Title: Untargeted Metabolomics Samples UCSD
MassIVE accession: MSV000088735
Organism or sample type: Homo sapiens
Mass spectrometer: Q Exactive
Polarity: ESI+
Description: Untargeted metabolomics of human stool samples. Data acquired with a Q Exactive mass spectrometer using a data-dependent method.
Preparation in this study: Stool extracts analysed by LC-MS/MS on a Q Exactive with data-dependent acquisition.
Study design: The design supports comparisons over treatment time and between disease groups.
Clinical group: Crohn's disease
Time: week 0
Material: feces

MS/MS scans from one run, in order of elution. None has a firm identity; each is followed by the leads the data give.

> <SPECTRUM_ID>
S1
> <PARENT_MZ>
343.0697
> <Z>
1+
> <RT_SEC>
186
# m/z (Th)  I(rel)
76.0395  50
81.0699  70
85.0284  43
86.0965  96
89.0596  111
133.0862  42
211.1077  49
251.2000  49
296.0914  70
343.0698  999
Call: By mass alone: 133.0862 C6H13O3+, 89.0596 C4H9O2+, 86.0965 C5H12N+, 85.0284 C4H5O2+, 81.0699 C6H9+, 76.0395 C2H6NO2+. No formula scored well. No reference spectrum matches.

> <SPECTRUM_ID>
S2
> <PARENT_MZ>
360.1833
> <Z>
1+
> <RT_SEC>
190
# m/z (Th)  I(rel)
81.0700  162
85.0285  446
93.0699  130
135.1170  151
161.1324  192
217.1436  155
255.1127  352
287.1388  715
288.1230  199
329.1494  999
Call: By mass alone: 161.1324 C12H17+, 135.1170 C10H15+, 93.0699 C7H9+, 85.0285 C4H5O2+, 81.0700 C6H9+. No formula scored well. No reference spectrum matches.

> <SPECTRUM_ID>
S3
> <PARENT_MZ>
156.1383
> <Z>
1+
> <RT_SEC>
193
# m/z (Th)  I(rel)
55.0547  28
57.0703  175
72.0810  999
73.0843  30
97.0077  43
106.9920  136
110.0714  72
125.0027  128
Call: Likely formula C9H17NO ([M+H]+, ion C9H18NO+). (p = 0.81).
Assigned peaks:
57.0703 = C4H9+ (loss of C5H9NO)
72.0810 = C4H10N+ (loss of C5H8O)

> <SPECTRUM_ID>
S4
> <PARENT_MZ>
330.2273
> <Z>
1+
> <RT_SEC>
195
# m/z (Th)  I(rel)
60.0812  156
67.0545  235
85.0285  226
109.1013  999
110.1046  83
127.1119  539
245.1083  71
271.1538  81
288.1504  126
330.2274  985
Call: Likely formula C17H31NO5 ([M+H]+, ion C17H32NO5+). (p = 0.90).
Assigned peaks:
60.0812 = C3H10N+
67.0545 = C5H7+
85.0285 = C4H5O2+
109.1013 = C8H13+
127.1119 = C8H15O+
271.1538 = C14H23O5+ (loss of C3H9N)
330.2274 = C17H32NO5+ precursor

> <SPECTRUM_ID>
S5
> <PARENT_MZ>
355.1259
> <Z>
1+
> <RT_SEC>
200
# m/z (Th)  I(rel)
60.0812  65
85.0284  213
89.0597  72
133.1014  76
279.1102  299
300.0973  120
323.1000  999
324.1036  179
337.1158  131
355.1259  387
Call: Likely formula C17H20N2O5 ([M+Na]+, ion C17H20N2NaO5+). Another ion of the same compound would help confirm this. (p = 0.88).
Assigned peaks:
60.0812 = C3H10N+
85.0284 = C4H5O2+
133.1014 = C10H13+
279.1102 = C15H16N2NaO2+ (loss of C2H4O3)
300.0973 = C15H17NaO5+•
323.1000 = C16H16N2NaO4+ (loss of CH4O)
337.1158 = C17H18N2NaO4+ (loss of H2O)
355.1259 = C17H20N2NaO5+ precursor

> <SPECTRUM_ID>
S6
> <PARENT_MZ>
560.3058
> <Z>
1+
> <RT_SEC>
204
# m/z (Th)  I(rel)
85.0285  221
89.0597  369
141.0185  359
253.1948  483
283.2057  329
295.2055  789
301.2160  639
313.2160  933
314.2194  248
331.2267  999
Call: Likely formula C27H42O11 ([M+NH4]+, ion C27H46NO11+). Likely class: Steroids and steroid derivatives. (p = 0.88).
Assigned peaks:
85.0285 = C4H5O2+
89.0597 = C4H9O2+
141.0185 = C6H5O4+
253.1948 = C19H25+
283.2057 = C20H27O+
295.2055 = C21H27O+
301.2160 = C20H29O2+
331.2267 = C21H31O3+
Ranked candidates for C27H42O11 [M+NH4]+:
CC12CCC(OC3OC(C(=O)O)C(O)C(O)C3O)CC1CCC1C2C(O)CC2(C)C1CCC2(O)C(=O)CO (12%)
Cortolone-3-glucuronide, CC12CC(OC3OC(C(=O)O)C(O)C(O)C3O)CCC1CCC1C2C(=O)CC2(C)C1CCC2(O)C(O)CO (9%)
other (79%)

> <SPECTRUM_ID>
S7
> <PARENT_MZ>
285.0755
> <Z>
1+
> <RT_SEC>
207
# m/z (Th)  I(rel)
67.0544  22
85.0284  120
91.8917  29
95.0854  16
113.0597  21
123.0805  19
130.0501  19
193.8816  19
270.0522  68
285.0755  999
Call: Likely formula C16H12O5 ([M+H]+, ion C16H13O5+). (p = 0.79).
Assigned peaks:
67.0544 = C5H7+
85.0284 = C4H5O2+
270.0522 = C15H10O5+•
285.0755 = C16H13O5+ precursor

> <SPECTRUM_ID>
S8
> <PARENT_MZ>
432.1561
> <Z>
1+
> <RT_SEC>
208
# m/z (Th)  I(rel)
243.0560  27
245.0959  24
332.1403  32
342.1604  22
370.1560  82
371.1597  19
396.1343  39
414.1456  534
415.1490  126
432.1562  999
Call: Tentatively O=C(O)CCC(=O)N1CCN(c2cc3c(cc2F)c(=O)c(C(=O)O)cn3C2CC2)CC1 (C21H22FN3O6, [M+H]+). Likely class: Quinolines and derivatives. (p = 0.67).
Assigned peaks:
243.0560 = C13H8FN2O2+
245.0959 = C18H13O+
342.1604 = C19H21FN3O2+ (loss of C2H2O4)
370.1560 = C20H21FN3O3+ (loss of CH2O3)
396.1343 = C21H19FN3O4+ (loss of 2 H2O)
414.1456 = C21H21FN3O5+ (loss of H2O)
432.1562 = C21H23FN3O6+ precursor
Ranked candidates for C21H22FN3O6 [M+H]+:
O=C(O)CCC(=O)N1CCN(c2cc3c(cc2F)c(=O)c(C(=O)O)cn3C2CC2)CC1 (67%)
other (33%)

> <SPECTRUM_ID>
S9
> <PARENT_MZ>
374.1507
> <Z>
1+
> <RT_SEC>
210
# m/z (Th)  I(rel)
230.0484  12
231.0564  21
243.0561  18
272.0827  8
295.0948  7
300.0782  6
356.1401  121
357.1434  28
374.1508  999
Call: Likely formula C19H20FN3O4 ([M+H]+, ion C19H21FN3O4+). Likely class: Quinolines and derivatives. (p = 0.93).
Assigned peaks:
230.0484 = C12H7FN2O2+•
231.0564 = C12H8FN2O2+
300.0782 = C15H11FN3O3+ (loss of C4H10O)
356.1401 = C19H19FN3O3+ (loss of H2O)
374.1508 = C19H21FN3O4+ precursor
Ranked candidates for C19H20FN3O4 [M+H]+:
N-acetylciprofloxacin, CC(=O)N1CCN(c2cc3c(cc2F)c(=O)c(C(=O)O)cn3C2CC2)CC1 (25%)
other (75%)

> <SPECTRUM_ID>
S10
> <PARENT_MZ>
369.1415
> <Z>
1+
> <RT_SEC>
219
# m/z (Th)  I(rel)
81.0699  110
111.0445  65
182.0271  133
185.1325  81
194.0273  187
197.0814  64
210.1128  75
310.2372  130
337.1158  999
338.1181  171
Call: Neutral losses: CH4O to 337.1158. By mass alone: 111.0445 C6H7O2+, 81.0699 C6H9+. No formula scored well. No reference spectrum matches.

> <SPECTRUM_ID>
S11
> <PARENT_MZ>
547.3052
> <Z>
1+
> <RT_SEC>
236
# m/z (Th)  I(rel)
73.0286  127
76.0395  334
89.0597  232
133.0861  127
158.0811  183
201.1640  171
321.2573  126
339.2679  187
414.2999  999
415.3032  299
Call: Ion formula probably C26H47N2O8S+. (p = 0.69).
Assigned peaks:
73.0286 = C3H5O2+
76.0395 = C2H6NO2+
89.0597 = C4H9O2+
133.0861 = C6H13O3+
158.0811 = C7H12NO3+
201.1640 = C15H21+
339.2679 = C24H35O+
Ranked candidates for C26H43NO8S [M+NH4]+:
CC(CCC(=O)NCC(=O)O)C1CCC2C3C(O)CC4CC(OS(=O)(=O)O)CCC4(C)C3CCC12C (25%)
glycochenodeoxycholic acid 7-sulfate, CC(CCC(=O)NCC(=O)O)C1CCC2C3C(OS(=O)(=O)O)CC4CC(O)CCC4(C)C3CCC12C (5%)
glycodeoxycholic acid 3-sulfate, CC(CCC(=O)NCC(=O)O)C1CCC2C3CCC4CC(OS(=O)(=O)O)CCC4(C)C3CC(O)C12C (5%)
other (65%)

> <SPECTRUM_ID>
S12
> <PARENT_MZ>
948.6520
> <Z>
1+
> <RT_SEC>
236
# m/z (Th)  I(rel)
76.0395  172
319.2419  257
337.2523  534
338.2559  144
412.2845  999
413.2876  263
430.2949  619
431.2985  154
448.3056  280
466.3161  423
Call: Likely glycocholic acid, CC(CCC(=O)NCC(=O)O)C1CCC2C3C(O)CC4CC(O)CCC4(C)C3CC(O)C12C or a close isomer (C26H43NO6, [2M+NH4]+). Likely class: Steroids and steroid derivatives. Another ion of the same compound would help confirm this. (p = 0.89).
Assigned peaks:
76.0395 = C2H6NO2+
319.2419 = C24H31+
337.2523 = C24H33O+
412.2845 = C26H38NO3+
430.2949 = C26H40NO4+
448.3056 = C26H42NO5+
466.3161 = C26H44NO6+

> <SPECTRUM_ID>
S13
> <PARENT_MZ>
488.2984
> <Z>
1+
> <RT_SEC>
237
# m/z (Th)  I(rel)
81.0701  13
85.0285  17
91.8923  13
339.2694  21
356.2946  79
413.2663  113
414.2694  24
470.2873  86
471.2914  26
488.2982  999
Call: Likely formula C26H43NO6 ([M+Na]+, ion C26H43NNaO6+). Likely class: Steroids and steroid derivatives. (p = 0.98).
Assigned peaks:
81.0701 = C6H9+
85.0285 = C4H5O2+
339.2694 = C24H35O+
356.2946 = C24H38NO+
413.2663 = C24H38NaO4+ (loss of C2H5NO2)
470.2873 = C26H41NNaO5+ (loss of H2O)
488.2982 = C26H43NNaO6+ precursor
Ranked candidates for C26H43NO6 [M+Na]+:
CC(CCC(=O)NCC(=O)O)C1CCC2C3(O)CCC4CC(O)CCC4(C)C3CC(O)C12C (7%)
glycohyocholic acid, CC(CCC(=O)NCC(=O)O)C1CCC2C3C(O)C(O)C4CC(O)CCC4(C)C3CCC12C (5%)
CC(CCC(=O)NCC(=O)O)C1CCC2C3CC(O)C4CC(O)CCC4(C)C3CC(O)C12C (3%)
CC(CCC(=O)NCC(=O)O)C1CCC2C3CC(O)C4(O)CC(O)CCC4(C)C3CCC12C (3%)
other (82%)

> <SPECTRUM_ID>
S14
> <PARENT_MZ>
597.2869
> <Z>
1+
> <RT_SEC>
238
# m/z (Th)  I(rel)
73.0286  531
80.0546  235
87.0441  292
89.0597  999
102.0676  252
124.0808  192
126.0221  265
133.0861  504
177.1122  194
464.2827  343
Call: Tentatively Taurochenodeoxycholic acid 3-sulfate, CC(CCC(=O)NCCS(=O)(=O)O)C1CCC2C3C(O)CC4CC(OS(=O)(=O)O)CCC4(C)C3CCC12C (C26H45NO9S2, [M+NH4]+). A better scan would help confirm this. (p = 0.57).
Assigned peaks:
73.0286 = C3H5O2+
87.0441 = C4H7O2+
89.0597 = C4H9O2+
126.0221 = C2H8NO3S+
133.0861 = C6H13O3+
177.1122 = C8H17O4+
Ranked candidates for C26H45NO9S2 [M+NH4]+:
Taurochenodeoxycholic acid 3-sulfate, CC(CCC(=O)NCCS(=O)(=O)O)C1CCC2C3C(O)CC4CC(OS(=O)(=O)O)CCC4(C)C3CCC12C (57%)
taurodeoxycholic acid 3-sulfate, CC(CCC(=O)NCCS(=O)(=O)O)C1CCC2C3CCC4CC(OS(=O)(=O)O)CCC4(C)C3CC(O)C12C (3%)
other (40%)

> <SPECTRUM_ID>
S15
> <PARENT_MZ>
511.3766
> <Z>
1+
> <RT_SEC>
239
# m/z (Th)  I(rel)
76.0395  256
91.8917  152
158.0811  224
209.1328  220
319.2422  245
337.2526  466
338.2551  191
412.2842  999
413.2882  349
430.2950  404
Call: By mass alone: 158.0811 C7H12NO3+, 76.0395 C2H6NO2+. No formula scored well. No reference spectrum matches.

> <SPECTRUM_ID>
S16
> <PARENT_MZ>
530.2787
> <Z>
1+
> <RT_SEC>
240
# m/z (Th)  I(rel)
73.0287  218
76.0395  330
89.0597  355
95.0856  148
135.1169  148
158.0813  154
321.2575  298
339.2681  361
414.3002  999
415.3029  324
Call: Ion formula C26H44NO8S+; adduct and structure open. Likely class: Steroids and steroid derivatives. (p = 0.93).
Assigned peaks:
73.0287 = C3H5O2+
76.0395 = C2H6NO2+
89.0597 = C4H9O2+
95.0856 = C7H11+
135.1169 = C10H15+
158.0813 = C7H12NO3+
321.2575 = C24H33+
339.2681 = C24H35O+

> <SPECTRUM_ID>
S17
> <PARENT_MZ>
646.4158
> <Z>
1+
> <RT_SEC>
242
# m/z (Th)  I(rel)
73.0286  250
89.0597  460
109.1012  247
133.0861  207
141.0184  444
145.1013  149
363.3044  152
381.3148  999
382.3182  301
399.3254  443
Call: Likely formula C33H56O11 ([M+NH4]+, ion C33H60NO11+). (p = 0.93).
Assigned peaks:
73.0286 = C3H5O2+
89.0597 = C4H9O2+
109.1012 = C8H13+
133.0861 = C6H13O3+
141.0184 = C6H5O4+
145.1013 = C11H13+

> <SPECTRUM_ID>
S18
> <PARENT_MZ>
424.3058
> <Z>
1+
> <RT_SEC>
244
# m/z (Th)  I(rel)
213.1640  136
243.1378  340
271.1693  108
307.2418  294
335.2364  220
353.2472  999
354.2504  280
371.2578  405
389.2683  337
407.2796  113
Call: Likely 3-alpha-7-beta-12-keto, CC(CCC(=O)O)C1CCC2C3C(O)CC4CC(O)CCC4(C)C3CC(=O)C12C (C24H38O5, [M+NH4]+). (p = 0.80).
Assigned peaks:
213.1640 = C16H21+
307.2418 = C23H31+
335.2364 = C24H31O+ (loss of H11NO4)
353.2472 = C24H33O2+ (loss of H9NO3)
371.2578 = C24H35O3+ (loss of 2 H2O + NH3)
389.2683 = C24H37O4+ (loss of H2O + NH3)
407.2796 = C24H39O5+ (loss of NH3)
Ranked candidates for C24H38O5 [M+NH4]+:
3-alpha-7-beta-12-keto, CC(CCC(=O)O)C1CCC2C3C(O)CC4CC(O)CCC4(C)C3CC(=O)C12C (80%)
other (20%)

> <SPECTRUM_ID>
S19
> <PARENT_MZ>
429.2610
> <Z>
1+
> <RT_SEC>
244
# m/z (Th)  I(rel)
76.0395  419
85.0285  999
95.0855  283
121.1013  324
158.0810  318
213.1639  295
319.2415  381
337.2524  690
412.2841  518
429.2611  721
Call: Likely formula C24H38O5 ([M+Na]+, ion C24H38NaO5+). A better scan would help confirm this. (p = 0.84).
Assigned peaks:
85.0285 = C4H5O2+
95.0855 = C7H11+
121.1013 = C9H13+
213.1639 = C16H21+
337.2524 = C24H33O+ (loss of H5NaO4)
429.2611 = C24H38NaO5+ precursor
Ranked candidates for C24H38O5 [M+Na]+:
3-Dehydrocholic acid, CC(CCC(=O)O)C1CCC2C3C(O)CC4CC(=O)CCC4(C)C3CC(O)C12C (11%)
Alfaprostol, COC(=O)CCCC=CCC1C(O)CC(O)C1C#CC(O)CCC1CCCCC1 (9%)
3alpha,6beta,7beta-Trihydroxy-5beta-chol-22-en-24-oic Acid, CC(C=CC(=O)O)C1CCC2C3C(O)C(O)C4CC(O)CCC4(C)C3CCC12C (4%)
other (76%)

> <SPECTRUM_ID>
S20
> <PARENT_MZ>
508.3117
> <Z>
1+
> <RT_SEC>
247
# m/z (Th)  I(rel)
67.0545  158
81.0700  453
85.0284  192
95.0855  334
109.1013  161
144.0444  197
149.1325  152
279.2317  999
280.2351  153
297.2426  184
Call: Likely formula C24H42O10 ([M+NH4]+, ion C24H46NO10+). Likely class: Fatty Acyls. A better scan would help confirm this. (p = 0.87).
Assigned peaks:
67.0545 = C5H7+
81.0700 = C6H9+
85.0284 = C4H5O2+
95.0855 = C7H11+
109.1013 = C8H13+
149.1325 = C11H17+
279.2317 = C18H31O2+
297.2426 = C18H33O3+
Ranked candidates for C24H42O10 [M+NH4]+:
12-Hydroxy-13-O-glucuronoside-octadec-9Z-enoate, CCCCCC(O)C(CC=CCCCCCCCC(=O)O)OC1OC(C(=O)O)C(O)C(O)C1O (9%)
12-O-Glucuronoside-13-hydroxyoctadec-9Z-enoate, CCCCCC(OC1OC(C(=O)O)C(O)C(O)C1O)C(O)CC=CCCCCCCCC(=O)O (9%)
9-Hydroxy-10-O-glucuronoside-12Z-octadecenoate, CCCCCC=CCC(OC1OC(C(=O)O)C(O)C(O)C1O)C(O)CCCCCCCC(=O)O (5%)
10-Hydroxy-octadec-12Z-enoate-9-glucuronide, CCCCCC=CCC(O)C(CCCCCCCC(=O)O)OC1OC(C(=O)O)C(O)C(O)C1O (4%)
other (73%)

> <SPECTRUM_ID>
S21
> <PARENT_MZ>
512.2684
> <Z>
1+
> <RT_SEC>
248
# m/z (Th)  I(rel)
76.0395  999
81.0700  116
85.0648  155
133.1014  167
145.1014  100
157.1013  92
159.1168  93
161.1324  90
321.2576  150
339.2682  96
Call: Likely formula C26H41NO7S ([M+H]+, ion C26H42NO7S+). Likely class: Steroids and steroid derivatives. (p = 0.72).
Assigned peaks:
76.0395 = C2H6NO2+
81.0700 = C6H9+
85.0648 = C5H9O+
133.1014 = C10H13+
145.1014 = C11H13+
157.1013 = C12H13+
159.1168 = C12H15+
161.1324 = C12H17+
321.2576 = C24H33+
339.2682 = C24H35O+
Ranked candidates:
CC(CCC(=O)NCC(=O)O)C1CCC2C3CC=C4CC(OS(=O)(=O)O)CCC4(C)C3CCC12C as [M+H]+ (27%)
CC(CCC(=O)NCC(=O)O)C1CCC2C3C(O)CC4CC(OS(=O)(=O)O)CCC4(C)C3CCC12C as [M+H-H2O]+ (5%)
other (68%)

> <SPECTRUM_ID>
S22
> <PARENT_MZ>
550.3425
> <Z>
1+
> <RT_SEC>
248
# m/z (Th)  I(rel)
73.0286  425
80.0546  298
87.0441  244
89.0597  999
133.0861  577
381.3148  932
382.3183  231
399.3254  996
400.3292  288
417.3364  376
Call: [M+NH4]+ of C27H48O8S; a weak lead is CC(COS(=O)(=O)O)C(O)CCC(C)C1CCC2C3C(O)CC4CC(O)CCC4(C)C3CC(O)C12C or something close to it. Likely class: Steroids and steroid derivatives. (p = 0.50).
Assigned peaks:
73.0286 = C3H5O2+
87.0441 = C4H7O2+

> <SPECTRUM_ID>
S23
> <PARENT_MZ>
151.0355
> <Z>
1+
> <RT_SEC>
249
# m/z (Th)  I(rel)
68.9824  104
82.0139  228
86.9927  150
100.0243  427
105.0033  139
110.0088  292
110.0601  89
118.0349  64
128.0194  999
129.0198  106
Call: Probably not a sample metabolite as such: magnesium adduct ion, MgC5H7N2O2+. (p = 0.79)

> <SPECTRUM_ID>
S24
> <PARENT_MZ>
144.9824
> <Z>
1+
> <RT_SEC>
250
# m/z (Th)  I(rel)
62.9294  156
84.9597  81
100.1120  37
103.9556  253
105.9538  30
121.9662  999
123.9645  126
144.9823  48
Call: Likely inorganic or metal-containing ion. (p = 0.80)

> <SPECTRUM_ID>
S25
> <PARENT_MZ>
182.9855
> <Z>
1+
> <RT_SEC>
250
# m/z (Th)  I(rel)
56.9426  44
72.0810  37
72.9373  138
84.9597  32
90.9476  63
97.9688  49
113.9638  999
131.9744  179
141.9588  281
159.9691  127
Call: Likely inorganic or metal-containing ion. (p = 0.80)

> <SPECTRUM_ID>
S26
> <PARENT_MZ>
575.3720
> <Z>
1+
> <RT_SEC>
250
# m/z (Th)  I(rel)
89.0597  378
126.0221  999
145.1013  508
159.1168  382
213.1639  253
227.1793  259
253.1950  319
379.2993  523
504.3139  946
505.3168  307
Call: [M+NH4]+ of C29H51NO7S; a weak lead is CC(CCCC(C)C1CCC2C3C(O)CC4CC(O)CCC4(C)C3CC(O)C12C)C(=O)NCCS(=O)(=O)O or something close to it. Likely class: Steroids and steroid derivatives. (p = 0.52).
Assigned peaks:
126.0221 = C2H8NO3S+
145.1013 = C11H13+
159.1168 = C12H15+
213.1639 = C16H21+
227.1793 = C17H23+
253.1950 = C19H25+
504.3139 = C29H46NO4S+ (loss of H9NO3)
Ranked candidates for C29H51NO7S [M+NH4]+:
CC(CCCC(C)C1CCC2C3C(O)CC4CC(O)CCC4(C)C3CC(O)C12C)C(=O)NCCS(=O)(=O)O (25%)
other (75%)

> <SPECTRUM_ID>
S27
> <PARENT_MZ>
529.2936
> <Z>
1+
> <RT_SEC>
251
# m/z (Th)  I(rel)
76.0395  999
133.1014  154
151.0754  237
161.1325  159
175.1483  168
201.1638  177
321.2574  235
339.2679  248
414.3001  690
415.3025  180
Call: Ion formula probably C26H45N2O7S+. Another ion of the same compound would help confirm this. (p = 0.60).
Assigned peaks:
76.0395 = C2H6NO2+
133.1014 = C10H13+
151.0754 = C9H11O2+
161.1325 = C12H17+
175.1483 = C13H19+
201.1638 = C15H21+
339.2679 = C24H35O+

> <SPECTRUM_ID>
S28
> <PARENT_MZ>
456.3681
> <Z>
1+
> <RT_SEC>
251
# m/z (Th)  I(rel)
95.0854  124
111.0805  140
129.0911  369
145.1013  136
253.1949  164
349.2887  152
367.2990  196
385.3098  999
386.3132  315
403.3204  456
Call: [M+NH4]+ of C26H46O5; a weak lead is CC(O)C(O)CCC(C)C1CCC2C3C(O)CC4CC(O)CCC4(C)C3CC(O)C12C or something close to it. Likely class: Steroids and steroid derivatives. (p = 0.52).
Assigned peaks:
95.0854 = C7H11+
111.0805 = C7H11O+
129.0911 = C7H13O2+
145.1013 = C11H13+
367.2990 = C26H39O+ (loss of H11NO4)
385.3098 = C26H41O2+ (loss of H9NO3)
403.3204 = C26H43O3+ (loss of 2 H2O + NH3)
Ranked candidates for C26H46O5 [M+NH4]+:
CC(O)C(O)CCC(C)C1CCC2C3C(O)CC4CC(O)CCC4(C)C3CC(O)C12C (22%)
CC(CCC(O)CCO)C1CCC2C3C(O)CC4CC(O)CCC4(C)C3CC(O)C12C (13%)
other (65%)

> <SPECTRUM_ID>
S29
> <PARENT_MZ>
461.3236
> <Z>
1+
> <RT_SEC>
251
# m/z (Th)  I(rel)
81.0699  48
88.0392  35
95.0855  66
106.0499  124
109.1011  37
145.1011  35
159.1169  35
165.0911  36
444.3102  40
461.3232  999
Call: Ion formula probably C26H46NaO5+. Another ion of the same compound would help confirm this. (p = 0.83).
Assigned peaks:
81.0699 = C6H9+
95.0855 = C7H11+
109.1011 = C8H13+
145.1011 = C11H13+
159.1169 = C12H15+
165.0911 = C10H13O2+
461.3232 = C26H46NaO5+ precursor

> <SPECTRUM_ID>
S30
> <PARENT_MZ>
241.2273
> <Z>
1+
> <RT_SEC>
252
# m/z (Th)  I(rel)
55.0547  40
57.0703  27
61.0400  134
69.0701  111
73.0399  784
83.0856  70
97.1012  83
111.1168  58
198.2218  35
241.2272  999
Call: Likely formula C14H28N2O ([M+H]+, ion C14H29N2O+). (p = 0.88).
Assigned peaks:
55.0547 = C4H7+
69.0701 = C5H9+
73.0399 = C2H5N2O+
83.0856 = C6H11+
97.1012 = C7H13+
111.1168 = C8H15+
198.2218 = C13H28N+ (loss of HNCO)
241.2272 = C14H29N2O+ precursor
Ranked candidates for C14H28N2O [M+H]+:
4-undecylimidazolidin-2-one, CCCCCCCCCCCC1CNC(=O)N1 (8%)
5,5-dipentyl-1,3-diazinan-2-one, CCCCCC1(CCCCC)CNC(=O)NC1 (7%)
4,5,6-tri(propan-2-yl)-1,3-diazepan-2-one, CC(C)C1CNC(=O)NC(C(C)C)C1C(C)C (4%)
CCCCCC1(CCCCC)CCNC(=O)N1 (in silico) (3%)
other (78%)
